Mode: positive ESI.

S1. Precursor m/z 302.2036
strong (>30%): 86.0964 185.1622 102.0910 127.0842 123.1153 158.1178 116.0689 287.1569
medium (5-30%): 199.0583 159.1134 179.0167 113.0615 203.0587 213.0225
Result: By mass alone: 102.0910 C5H12NO+, 86.0964 C5H12N+. Elutes at 156 s.

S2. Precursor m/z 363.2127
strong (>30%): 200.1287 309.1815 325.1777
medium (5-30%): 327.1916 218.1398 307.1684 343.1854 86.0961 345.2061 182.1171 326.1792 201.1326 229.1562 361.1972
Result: Losses from the precursor: 2 H2O to 327.1916. By mass alone: 86.0961 C5H12N+. Elutes at 159 s.

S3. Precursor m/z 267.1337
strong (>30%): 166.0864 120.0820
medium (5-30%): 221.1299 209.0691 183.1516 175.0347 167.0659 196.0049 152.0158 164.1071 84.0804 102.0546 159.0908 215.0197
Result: Ion formula probably C13H19N2O4+. Elutes at 155 s.

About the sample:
Species: Homo sapiens
Instrument: maXis
Preparation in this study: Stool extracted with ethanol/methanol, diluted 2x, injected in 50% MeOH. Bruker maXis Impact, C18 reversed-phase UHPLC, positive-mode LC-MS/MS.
Treatment: antibiotic use within <6 months
Clinical group: born by C-section
Extract: 90% EtOH
Material: stool
Study: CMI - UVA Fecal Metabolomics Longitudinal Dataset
